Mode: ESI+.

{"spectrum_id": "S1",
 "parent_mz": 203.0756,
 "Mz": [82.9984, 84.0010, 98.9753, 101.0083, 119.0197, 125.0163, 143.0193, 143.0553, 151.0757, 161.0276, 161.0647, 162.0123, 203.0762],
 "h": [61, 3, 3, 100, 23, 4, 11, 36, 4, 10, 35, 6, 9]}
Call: Neutral losses: C2H2O to 161.0647, C2H4O2 to 143.0553. It comes off at 6 s.

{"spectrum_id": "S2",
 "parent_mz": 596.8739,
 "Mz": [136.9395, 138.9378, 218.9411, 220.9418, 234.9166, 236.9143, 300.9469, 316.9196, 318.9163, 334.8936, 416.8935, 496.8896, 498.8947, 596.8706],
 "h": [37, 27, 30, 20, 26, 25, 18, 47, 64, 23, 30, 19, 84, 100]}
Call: Reads as inorganic or metal-containing ion. Confidence 0.80. It comes off at 26 s.

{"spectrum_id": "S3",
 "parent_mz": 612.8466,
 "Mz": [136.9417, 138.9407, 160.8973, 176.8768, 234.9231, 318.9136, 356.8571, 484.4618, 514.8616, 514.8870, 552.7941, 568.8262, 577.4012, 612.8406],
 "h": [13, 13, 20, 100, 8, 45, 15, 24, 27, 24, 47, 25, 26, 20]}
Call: Reads as inorganic or metal-containing ion. This scan alone may not settle the call. Confidence 0.78. It comes off at 28 s.

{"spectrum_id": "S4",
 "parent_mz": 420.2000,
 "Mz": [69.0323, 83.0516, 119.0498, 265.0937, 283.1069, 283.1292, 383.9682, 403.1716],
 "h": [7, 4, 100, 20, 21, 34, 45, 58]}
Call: Ion formula probably C22H30NO7+. Confidence 0.50. It comes off at 36 s.
Annotated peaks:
283.1069 C13H17NO6+•
265.0937 C13H15NO5+•
119.0498 C8H7O+
69.0323 C4H5O+

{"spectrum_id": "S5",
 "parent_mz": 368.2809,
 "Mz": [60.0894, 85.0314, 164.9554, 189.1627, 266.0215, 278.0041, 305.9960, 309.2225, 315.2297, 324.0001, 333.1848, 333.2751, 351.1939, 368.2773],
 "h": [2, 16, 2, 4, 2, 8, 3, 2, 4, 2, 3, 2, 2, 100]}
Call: Ion formula probably C21H38NO4+. This scan alone may not settle the call. It comes off at 37 s.

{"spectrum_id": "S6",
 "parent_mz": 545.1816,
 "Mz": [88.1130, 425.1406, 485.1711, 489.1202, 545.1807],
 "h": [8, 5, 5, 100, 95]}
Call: Neutral losses: C4H8 to 489.1202. By mass alone: 88.1130 C5H14N+. It comes off at 59 s.

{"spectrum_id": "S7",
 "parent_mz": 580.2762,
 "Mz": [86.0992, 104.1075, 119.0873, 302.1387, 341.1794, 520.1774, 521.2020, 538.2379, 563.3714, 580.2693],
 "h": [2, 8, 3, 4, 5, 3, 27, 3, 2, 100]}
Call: Neutral losses: C3H9N to 521.2020. By mass alone: 104.1075 C5H14NO+. It comes off at 64 s.

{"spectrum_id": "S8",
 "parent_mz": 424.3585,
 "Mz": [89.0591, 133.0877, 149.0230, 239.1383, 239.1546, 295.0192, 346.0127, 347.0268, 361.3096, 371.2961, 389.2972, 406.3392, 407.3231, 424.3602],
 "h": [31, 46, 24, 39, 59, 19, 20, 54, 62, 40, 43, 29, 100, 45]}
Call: Ion formula probably C22H50NO6+. This scan alone may not settle the call. It comes off at 66 s.

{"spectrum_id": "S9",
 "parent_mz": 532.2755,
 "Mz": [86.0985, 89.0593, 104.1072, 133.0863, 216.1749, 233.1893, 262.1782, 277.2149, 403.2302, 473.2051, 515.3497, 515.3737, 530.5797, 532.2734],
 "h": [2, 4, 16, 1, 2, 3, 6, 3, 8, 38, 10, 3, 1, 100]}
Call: Neutral losses: C3H9N to 473.2051. By mass alone: 104.1072 C5H14NO+, 89.0593 C4H9O2+. It comes off at 74 s.

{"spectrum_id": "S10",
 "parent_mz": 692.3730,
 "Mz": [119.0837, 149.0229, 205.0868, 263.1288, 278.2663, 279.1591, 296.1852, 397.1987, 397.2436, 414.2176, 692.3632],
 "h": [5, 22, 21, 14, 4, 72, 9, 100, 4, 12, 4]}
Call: Candidate ion formulas, none certain: C38H55NNaO9+ (score 0.15, explains 94%). It comes off at 75 s.

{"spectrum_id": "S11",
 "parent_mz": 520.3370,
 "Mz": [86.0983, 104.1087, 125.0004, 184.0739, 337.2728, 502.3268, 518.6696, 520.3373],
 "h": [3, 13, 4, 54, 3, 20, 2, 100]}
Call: Tentatively the lipid LPC 18:2 (C26H50NO7P, [M+H]+). Confidence 0.58. It comes off at 78 s.
Annotated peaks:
520.3373 C26H51NO7P+ precursor
502.3268 C26H49NO6P+ (H2O lost)
337.2728 C21H37O3+
184.0739 C5H15NO4P+
125.0004 C2H6O4P+

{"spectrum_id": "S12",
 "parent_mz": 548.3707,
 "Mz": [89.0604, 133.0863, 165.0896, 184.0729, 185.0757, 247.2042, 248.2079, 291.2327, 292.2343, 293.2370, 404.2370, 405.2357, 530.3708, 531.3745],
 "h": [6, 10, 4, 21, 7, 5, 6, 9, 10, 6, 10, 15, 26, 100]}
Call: By mass alone: 133.0863 C6H13O3+, 89.0604 C4H9O2+. It comes off at 90 s.

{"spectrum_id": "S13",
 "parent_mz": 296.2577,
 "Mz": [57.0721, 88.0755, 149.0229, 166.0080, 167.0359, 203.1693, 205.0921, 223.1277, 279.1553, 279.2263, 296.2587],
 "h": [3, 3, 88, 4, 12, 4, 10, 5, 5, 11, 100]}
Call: Ion formula probably C18H34NO2+. This spectrum alone may not be enough to confirm it. It comes off at 91 s.

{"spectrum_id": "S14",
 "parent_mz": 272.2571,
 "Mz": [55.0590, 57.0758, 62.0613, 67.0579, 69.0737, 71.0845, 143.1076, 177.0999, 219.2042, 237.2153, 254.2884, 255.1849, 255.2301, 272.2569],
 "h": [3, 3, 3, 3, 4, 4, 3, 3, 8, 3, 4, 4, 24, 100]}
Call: Composition C16H34NO2+; not identified further. It comes off at 101 s.

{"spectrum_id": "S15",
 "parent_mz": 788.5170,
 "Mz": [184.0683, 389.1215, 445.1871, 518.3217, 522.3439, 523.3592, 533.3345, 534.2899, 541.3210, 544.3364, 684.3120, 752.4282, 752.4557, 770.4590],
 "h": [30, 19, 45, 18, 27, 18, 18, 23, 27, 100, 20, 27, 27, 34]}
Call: Ion formula probably C43H76NNaO8P+. It comes off at 105 s.

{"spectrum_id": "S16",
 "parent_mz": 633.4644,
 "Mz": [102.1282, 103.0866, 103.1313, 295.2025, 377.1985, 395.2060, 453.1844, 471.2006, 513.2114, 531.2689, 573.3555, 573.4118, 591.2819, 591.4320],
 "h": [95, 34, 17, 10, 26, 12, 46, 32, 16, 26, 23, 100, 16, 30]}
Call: By mass alone: 103.0866 C4H11N2O+, 102.1282 C6H16N+. It comes off at 131 s.

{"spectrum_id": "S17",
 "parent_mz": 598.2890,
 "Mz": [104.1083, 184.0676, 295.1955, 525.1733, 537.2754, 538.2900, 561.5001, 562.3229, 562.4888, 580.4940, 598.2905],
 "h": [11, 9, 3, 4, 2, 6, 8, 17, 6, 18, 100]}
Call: Ion formula probably C28H50KNO8P+. It comes off at 138 s.

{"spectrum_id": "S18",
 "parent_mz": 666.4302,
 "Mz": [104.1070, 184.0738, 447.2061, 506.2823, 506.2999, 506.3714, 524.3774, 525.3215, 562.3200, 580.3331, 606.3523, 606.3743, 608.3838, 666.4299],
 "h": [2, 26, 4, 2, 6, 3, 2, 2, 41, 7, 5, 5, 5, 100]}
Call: Ion formula probably C33H65NO10P+. Likely class: Glycerophospholipids. Confidence 0.77. It comes off at 144 s.
Annotated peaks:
666.4299 C33H65NO10P+ precursor
606.3743 C30H57NO9P+ (C3H8O lost)
606.3523 C30H55O10P+•
525.3215 C25H50O9P+
184.0738 C5H15NO4P+
104.1070 C5H14NO+

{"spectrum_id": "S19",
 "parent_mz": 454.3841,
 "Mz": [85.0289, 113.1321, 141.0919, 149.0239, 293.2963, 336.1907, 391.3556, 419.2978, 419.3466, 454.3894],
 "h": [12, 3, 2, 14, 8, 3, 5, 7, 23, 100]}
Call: Neutral losses: H2O + NH3 to 419.3466. By mass alone: 141.0919 C8H13O2+, 113.1321 C8H17+, 85.0289 C4H5O2+. It comes off at 144 s.

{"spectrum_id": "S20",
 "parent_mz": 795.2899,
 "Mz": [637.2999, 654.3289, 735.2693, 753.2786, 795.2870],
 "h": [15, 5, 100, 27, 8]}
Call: Neutral losses: C2H2O to 753.2786, C2H4O2 to 735.2693. It comes off at 161 s.

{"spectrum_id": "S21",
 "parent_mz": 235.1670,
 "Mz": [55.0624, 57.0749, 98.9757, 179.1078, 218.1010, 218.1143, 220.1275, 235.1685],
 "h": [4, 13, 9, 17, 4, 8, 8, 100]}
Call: Tentatively 3,5-Ditert-butyl-4-hydroxybenzaldehyde, CC(C)(C)c1cc(C=O)cc(C(C)(C)C)c1O or a related isomer (C15H22O2, [M+H]+). It comes off at 180 s.

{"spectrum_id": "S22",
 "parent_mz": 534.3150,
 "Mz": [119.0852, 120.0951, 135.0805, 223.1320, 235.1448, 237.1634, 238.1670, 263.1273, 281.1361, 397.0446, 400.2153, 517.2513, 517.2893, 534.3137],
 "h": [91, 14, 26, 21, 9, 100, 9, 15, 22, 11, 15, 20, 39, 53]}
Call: Ion formula probably C24H50NNaO8P+. Another ion of the same compound would help confirm this. Confidence 0.59. It comes off at 181 s.
Annotated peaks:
534.3137 C24H50NNaO8P+ precursor
517.2893 C24H47NaO8P+ (NH3 lost)
263.1273 C15H19O4+
237.1634 C18H21+
223.1320 C13H19O3+
135.0805 C9H11O+
119.0852 C9H11+

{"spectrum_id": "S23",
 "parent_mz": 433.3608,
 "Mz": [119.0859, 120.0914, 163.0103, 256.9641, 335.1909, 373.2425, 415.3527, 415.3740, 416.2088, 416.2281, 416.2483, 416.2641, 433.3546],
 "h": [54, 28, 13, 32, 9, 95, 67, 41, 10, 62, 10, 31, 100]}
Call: Neutral losses: H2O to 415.3527. By mass alone: 119.0859 C9H11+. It comes off at 183 s.

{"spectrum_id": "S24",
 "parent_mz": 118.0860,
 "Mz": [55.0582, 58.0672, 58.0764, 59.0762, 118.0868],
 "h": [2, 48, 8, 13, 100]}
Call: Composition C5H12NO2+; not identified further. It comes off at 185 s.

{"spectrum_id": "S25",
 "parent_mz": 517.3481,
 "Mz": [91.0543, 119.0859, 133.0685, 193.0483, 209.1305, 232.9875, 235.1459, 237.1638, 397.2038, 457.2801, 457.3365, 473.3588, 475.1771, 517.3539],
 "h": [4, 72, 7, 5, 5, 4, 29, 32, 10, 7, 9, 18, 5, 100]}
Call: Neutral losses: CO2 to 473.3588. By mass alone: 119.0859 C9H11+, 91.0543 C7H7+. It comes off at 189 s.

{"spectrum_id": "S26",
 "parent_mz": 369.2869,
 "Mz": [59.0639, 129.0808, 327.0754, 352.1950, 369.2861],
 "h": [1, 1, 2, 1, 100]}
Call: Ion formula probably C20H43NaO2P+. Another ion of the same compound would help confirm this. It comes off at 194 s.

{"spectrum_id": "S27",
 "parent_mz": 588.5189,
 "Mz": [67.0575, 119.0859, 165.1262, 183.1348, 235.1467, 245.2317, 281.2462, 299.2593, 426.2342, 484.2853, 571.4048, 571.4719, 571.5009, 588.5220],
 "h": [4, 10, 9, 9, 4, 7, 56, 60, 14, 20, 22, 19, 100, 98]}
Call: Composition C34H70NO6+; not identified further. This scan alone may not settle the call. It comes off at 199 s.

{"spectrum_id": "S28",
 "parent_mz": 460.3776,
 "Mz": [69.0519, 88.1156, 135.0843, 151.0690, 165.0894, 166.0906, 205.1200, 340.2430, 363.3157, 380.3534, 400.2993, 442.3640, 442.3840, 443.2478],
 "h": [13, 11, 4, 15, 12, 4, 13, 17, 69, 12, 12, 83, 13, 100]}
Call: Ion formula probably C29H50NO3+. This scan alone may not settle the call. It comes off at 210 s.

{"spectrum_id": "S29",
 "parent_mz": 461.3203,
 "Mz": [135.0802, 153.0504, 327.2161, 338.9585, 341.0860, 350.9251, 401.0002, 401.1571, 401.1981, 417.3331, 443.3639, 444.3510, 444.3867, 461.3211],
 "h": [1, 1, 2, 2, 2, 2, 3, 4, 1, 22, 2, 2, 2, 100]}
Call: Likely formula C26H46O5 ([M+Na]+, ion C26H46NaO5+). Another ion of the same compound would help confirm this. Confidence 0.89. It comes off at 243 s.
Annotated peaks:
461.3211 C26H46NaO5+ precursor
417.3331 C25H46NaO3+ (CO2 lost)
135.0802 C9H11O+

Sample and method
Source: Homo sapiens
Sample: time: visit 4; material: plasma; clinical group: metabolic syndrome
Project: Metabolomics Workbench ST000663 - GNPS - Metabolic Syndrome Plasma Lipidomics
